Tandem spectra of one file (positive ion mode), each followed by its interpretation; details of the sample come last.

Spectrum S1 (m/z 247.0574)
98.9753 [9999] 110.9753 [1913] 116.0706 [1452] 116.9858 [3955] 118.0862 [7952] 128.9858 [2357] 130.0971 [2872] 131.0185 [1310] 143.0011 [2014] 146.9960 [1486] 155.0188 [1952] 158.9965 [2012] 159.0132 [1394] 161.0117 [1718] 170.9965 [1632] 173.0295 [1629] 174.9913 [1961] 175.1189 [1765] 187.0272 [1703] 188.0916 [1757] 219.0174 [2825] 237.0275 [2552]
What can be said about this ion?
Ion formula probably C11H12NaO5+. This ion alone may not settle the call. Much of the strong signal is not assigned to this ion. RT = 0.3 min

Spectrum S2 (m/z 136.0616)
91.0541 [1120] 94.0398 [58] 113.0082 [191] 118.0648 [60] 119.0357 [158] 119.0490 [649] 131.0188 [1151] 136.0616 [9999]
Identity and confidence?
Ion formula C5H6N5+; adduct and structure open. RT = 0.4 min

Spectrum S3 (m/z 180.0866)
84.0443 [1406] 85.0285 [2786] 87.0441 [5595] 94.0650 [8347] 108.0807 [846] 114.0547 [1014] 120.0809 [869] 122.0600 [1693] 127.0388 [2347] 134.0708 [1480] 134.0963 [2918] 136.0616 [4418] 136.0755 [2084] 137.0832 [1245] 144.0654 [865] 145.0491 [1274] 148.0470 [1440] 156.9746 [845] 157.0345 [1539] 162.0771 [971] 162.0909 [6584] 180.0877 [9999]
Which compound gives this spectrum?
Ion formula C6H14NO5+; adduct and structure open. A better scan would help confirm this. RT = 0.4 min

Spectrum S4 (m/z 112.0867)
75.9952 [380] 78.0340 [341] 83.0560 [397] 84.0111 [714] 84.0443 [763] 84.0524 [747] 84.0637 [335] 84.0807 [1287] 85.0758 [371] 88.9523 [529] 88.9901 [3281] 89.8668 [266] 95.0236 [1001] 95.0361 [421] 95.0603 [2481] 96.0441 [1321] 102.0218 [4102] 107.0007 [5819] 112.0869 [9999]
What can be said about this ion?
Ion formula C5H10N3+; adduct and structure open. RT = 0.4 min

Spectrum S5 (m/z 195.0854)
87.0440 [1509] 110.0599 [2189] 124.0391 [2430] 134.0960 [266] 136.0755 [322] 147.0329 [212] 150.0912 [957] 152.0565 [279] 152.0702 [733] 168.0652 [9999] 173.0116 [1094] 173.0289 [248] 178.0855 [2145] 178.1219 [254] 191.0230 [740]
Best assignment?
Small ions: 152.0702 C8H10NO2+, 124.0391 C6H6NO2+, 87.0440 C4H7O2+. Formula: undetermined. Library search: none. RT = 0.4 min

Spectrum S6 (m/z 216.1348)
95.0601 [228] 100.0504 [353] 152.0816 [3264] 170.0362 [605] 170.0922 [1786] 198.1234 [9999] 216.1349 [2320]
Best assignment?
Ion formula probably C9H18N3O3+. A better scan would help confirm this. Confidence 0.72. RT = 0.5 min.
Peak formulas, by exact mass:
  216.1349 C9H18N3O3+ precursor
  198.1234 C9H16N3O2+ (H2O lost)
  170.0922 C7H12N3O2+ (C2H6O lost)
  152.0816 C7H10N3O+ (C2H8O2 lost)

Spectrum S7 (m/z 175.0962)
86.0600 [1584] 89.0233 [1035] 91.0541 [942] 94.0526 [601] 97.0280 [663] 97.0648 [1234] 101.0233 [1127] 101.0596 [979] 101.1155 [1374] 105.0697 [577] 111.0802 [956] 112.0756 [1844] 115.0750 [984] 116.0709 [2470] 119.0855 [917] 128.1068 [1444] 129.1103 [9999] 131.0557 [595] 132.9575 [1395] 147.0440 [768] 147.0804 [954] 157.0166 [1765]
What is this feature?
Ion formula probably C8H15O4+. Much of the strong signal is not assigned to this ion. RT = 0.5 min

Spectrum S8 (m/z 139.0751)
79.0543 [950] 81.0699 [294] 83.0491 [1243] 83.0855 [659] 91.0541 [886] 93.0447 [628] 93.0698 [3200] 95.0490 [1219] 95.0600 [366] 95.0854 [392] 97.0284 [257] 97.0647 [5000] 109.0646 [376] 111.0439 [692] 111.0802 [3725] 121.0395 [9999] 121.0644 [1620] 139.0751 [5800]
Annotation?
Ion formula C8H11O2+; adduct and structure open. Confidence 1.00. RT = 0.5 min.
Peak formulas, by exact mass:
  139.0751 C8H11O2+ precursor
  121.0644 C8H9O+ (H2O lost)
  111.0802 C7H11O+ (CO lost)
  111.0439 C6H7O2+ (C2H4 lost)
  97.0647 C6H9O+ (C2H2O lost)
  95.0490 C6H7O+ (C2H4O lost)
  93.0698 C7H9+ (CH2O2 lost)
  91.0541 C7H7+ (CH4O2 lost)
  83.0855 C6H11+ (C2O2 lost)
  83.0491 C5H7O+ (C3H4O lost)
  79.0543 C6H7+ (C2H4O2 lost)

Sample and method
Species named by the depositors: Homo sapiens
Acquired on: Q Exactive
Study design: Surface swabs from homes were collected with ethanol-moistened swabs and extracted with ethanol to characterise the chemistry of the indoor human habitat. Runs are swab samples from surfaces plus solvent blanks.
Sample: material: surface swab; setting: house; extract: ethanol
Data set: Homechem LCMS data
